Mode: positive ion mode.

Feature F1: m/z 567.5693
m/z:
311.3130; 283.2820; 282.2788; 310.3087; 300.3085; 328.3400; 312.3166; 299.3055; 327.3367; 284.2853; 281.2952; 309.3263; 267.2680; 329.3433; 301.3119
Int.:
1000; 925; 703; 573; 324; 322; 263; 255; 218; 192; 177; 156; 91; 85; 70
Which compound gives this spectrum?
Composition C36H73N2O2+; not identified further. The selected precursor is its M+2 isotope peak. Observed at 60.3 min.

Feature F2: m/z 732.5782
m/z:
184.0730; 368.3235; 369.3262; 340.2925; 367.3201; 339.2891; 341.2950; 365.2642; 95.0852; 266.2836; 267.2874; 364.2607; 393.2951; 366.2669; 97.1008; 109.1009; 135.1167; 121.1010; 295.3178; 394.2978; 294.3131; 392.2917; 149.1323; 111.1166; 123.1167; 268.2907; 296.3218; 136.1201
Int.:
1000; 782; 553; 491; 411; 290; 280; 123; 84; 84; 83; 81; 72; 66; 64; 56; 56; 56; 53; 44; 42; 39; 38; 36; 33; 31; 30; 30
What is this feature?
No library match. No formula scored well. Low-mass fragments fit 135.1167 C10H15+, 121.1010 C9H13+, 109.1009 C8H13+, 97.1008 C7H13+, 95.0852 C7H11+. Observed at 60.4 min.

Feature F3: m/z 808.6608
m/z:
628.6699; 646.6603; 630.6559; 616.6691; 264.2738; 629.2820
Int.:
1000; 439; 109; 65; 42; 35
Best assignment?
Composition C48H90NO8+; not identified further. This scan alone may not settle the call. Observed at 60.4 min.

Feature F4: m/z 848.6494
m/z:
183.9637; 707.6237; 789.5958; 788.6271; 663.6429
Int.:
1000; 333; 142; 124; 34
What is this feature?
Ion C50H91NO7P+, likely [M+H]+ of C50H90NO7P; structure open. This scan alone may not settle the call. (p = 0.76). Observed at 60.6 min.
Peak assignments: 183.9637: C2H3NO7P+

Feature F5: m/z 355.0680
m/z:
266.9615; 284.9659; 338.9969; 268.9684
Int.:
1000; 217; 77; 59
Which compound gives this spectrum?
Likely inorganic or metal-containing ion. (p = 0.65). Observed at 60.9 min.

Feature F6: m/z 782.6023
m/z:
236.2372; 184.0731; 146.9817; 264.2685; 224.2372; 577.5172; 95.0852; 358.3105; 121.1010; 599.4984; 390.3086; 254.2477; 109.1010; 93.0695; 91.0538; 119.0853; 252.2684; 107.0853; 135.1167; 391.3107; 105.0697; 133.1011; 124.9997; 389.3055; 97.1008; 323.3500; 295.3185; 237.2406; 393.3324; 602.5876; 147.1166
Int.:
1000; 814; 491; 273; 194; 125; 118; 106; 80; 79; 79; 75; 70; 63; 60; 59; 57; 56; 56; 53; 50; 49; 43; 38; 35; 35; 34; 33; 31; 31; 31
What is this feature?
Ion formula probably C45H85NO7P+. Likely class: Glycerophospholipids. (p = 0.84). Observed at 60.9 min.
Peak assignments: 577.5172: C37H69O4+; 358.3105: C24H40NO+; 264.2685: C18H34N+; 254.2477: C16H32NO+; 252.2684: C17H34N+; 236.2372: C16H30N+; 224.2372: C15H30N+; 184.0731: C5H15NO4P+; 135.1167: C10H15+; 133.1011: C10H13+; 124.9997: C2H6O4P+; 121.1010: C9H13+; 119.0853: C9H11+; 109.1010: C8H13+; 107.0853: C8H11+; 105.0697: C8H9+; 95.0852: C7H11+; 93.0695: C7H9+; 91.0538: C7H7+

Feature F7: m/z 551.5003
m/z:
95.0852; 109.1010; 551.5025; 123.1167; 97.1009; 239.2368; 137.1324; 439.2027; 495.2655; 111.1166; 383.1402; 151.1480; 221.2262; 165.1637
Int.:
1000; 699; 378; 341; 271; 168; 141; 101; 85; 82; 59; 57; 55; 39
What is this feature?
Composition C35H67O4+; not identified further. Likely class: Glycerolipids. (p = 1.00). Observed at 61.1 min.
Peak assignments: 551.5025: C35H67O4+ precursor; 239.2368: C16H31O+; 221.2262: C16H29+; 151.1480: C11H19+; 137.1324: C10H17+; 123.1167: C9H15+; 111.1166: C8H15+; 109.1010: C8H13+; 97.1009: C7H13+; 95.0852: C7H11+

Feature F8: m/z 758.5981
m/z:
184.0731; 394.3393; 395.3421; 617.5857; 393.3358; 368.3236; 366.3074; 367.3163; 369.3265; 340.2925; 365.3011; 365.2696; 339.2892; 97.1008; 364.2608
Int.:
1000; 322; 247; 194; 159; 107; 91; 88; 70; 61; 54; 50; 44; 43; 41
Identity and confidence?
Ion formula probably C43H85NO7P+. Likely class: Glycerophospholipids. (p = 0.81). Observed at 61.1 min.
Peak assignments: 617.5857: C41H77O3+ loss of C2H8NO4P; 393.3358: C25H45O3+; 364.2608: C18H39NO4P+; 339.2892: C21H39O3+; 184.0731: C5H15NO4P+; 97.1008: C7H13+

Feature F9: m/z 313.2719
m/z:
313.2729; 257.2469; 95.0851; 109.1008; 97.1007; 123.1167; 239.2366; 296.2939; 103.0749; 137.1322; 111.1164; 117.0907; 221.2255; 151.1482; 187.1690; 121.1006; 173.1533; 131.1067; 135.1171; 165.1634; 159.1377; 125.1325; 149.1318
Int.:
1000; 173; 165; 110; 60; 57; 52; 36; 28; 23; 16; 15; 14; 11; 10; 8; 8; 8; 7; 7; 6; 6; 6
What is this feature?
Probably MG 16:0, C19H38O4, as [M+H-H2O]+. (p = 0.74). Observed at 61.1 min.
Peak assignments: 313.2729: C19H37O3+ precursor; 257.2469: C16H33O2+ loss of C3H4O; 239.2366: C16H31O+ loss of C3H6O2; 221.2255: C16H29+ loss of C3H8O3; 187.1690: C11H23O2+ loss of C8H14O; 173.1533: C10H21O2+ loss of C9H16O; 165.1634: C12H21+ loss of C7H16O3; 151.1482: C11H19+ loss of C8H18O3; 137.1322: C10H17+ loss of C9H20O3; 135.1171: C10H15+ loss of C9H22O3; 131.1067: C7H15O2+ loss of C12H22O; 123.1167: C9H15+ loss of C10H22O3; 121.1006: C9H13+ loss of C10H24O3; 117.0907: C6H13O2+ loss of C13H24O; 111.1164: C8H15+; 109.1008: C8H13+; 103.0749: C5H11O2+; 97.1007: C7H13+; 95.0851: C7H11+

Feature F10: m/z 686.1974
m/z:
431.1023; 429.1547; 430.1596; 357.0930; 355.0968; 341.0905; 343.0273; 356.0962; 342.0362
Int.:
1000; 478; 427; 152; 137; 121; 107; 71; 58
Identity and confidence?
Likely siloxane background ion. This scan alone may not settle the call. (p = 0.93). Observed at 61.2 min.

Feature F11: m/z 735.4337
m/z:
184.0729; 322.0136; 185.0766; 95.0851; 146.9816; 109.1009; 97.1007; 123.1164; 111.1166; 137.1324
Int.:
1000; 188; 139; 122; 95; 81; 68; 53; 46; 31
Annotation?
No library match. No formula scored well. Low-mass fragments fit 123.1164 C9H15+, 109.1009 C8H13+, 97.1007 C7H13+, 95.0851 C7H11+. Observed at 61.2 min.

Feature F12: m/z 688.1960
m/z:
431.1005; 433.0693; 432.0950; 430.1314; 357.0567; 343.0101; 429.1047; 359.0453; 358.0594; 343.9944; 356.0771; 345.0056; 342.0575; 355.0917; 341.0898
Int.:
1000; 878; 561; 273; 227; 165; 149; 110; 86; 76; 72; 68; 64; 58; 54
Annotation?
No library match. Formula candidates: C34H35NNaO13+, score 0.10. Observed at 61.3 min.

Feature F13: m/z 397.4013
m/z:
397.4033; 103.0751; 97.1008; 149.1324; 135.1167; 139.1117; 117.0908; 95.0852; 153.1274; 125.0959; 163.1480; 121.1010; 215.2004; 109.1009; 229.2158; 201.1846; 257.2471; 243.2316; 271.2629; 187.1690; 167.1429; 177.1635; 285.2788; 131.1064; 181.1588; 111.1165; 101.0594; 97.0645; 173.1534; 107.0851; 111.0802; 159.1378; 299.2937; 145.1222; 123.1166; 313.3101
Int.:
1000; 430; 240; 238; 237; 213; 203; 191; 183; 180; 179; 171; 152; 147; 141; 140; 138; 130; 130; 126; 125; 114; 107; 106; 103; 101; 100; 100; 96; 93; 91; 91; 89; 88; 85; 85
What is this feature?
Ion C26H53O2+, likely [M+H]+ of C26H52O2; structure open. Likely class: Fatty Acyls. (p = 0.85). Observed at 61.3 min.
Peak assignments: 397.4033: C26H53O2+ precursor; 313.3101: C20H41O2+ loss of C6H12; 299.2937: C19H39O2+ loss of C7H14; 285.2788: C18H37O2+ loss of C8H16; 271.2629: C17H35O2+ loss of C9H18; 257.2471: C16H33O2+ loss of C10H20; 243.2316: C15H31O2+ loss of C11H22; 229.2158: C14H29O2+ loss of C12H24; 215.2004: C13H27O2+ loss of C13H26; 201.1846: C12H25O2+ loss of C14H28; 187.1690: C11H23O2+; 181.1588: C12H21O+; 177.1635: C13H21+; 173.1534: C10H21O2+; 167.1429: C11H19O+; 163.1480: C12H19+; 159.1378: C9H19O2+; 153.1274: C10H17O+; 149.1324: C11H17+; 145.1222: C8H17O2+; 139.1117: C9H15O+; 135.1167: C10H15+; 131.1064: C7H15O2+; 125.0959: C8H13O+; 123.1166: C9H15+; 121.1010: C9H13+; 117.0908: C6H13O2+; 111.1165: C8H15+; 111.0802: C7H11O+; 109.1009: C8H13+; 107.0851: C8H11+; 103.0751: C5H11O2+; 101.0594: C5H9O2+; 97.1008: C7H13+; 97.0645: C6H9O+; 95.0852: C7H11+
Possible structures for C26H52O2 [M+H]+ (probability): Methyl pentacosanoate, CCCCCCCCCCCCCCCCCCCCCCCCC(=O)OC 11%; Ethyl tetracosanoate, CCCCCCCCCCCCCCCCCCCCCCCC(=O)OCC 4%; octyl octadecanoate, CCCCCCCCCCCCCCCCCC(=O)OCCCCCCCC 3%; something else 82%

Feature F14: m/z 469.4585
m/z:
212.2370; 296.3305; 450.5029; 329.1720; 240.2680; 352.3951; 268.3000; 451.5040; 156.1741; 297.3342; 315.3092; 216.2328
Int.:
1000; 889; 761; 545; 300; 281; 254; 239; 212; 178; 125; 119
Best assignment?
Ion formula probably C30H61O3+. This scan alone may not settle the call. Observed at 61.3 min.

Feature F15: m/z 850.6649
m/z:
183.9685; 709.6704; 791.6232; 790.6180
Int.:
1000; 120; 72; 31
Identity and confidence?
Ion formula probably C50H93NO7P+. This scan alone may not settle the call. Observed at 61.4 min.

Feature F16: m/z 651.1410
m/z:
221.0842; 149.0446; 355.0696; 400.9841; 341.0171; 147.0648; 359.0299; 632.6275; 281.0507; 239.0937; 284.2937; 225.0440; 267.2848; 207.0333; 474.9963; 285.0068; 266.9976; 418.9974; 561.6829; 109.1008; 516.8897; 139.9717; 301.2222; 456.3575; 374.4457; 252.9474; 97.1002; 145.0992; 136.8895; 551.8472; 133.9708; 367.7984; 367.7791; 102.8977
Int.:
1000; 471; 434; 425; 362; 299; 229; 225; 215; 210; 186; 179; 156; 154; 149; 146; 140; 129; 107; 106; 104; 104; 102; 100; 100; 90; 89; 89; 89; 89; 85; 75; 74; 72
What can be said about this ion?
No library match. No formula scored well. Low-mass fragments fit 149.0446 C5H9O5+, 109.1008 C8H13+. Observed at 61.4 min.

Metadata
Sample origin: Homo sapiens
MS platform: LTQ Orbitrap Velos
Sample: material: Calu-3 2B4 cells; treatment: MERS-CoV expressing RFP infection; time: 12 hours; method: lipidomics, positive mode
Study: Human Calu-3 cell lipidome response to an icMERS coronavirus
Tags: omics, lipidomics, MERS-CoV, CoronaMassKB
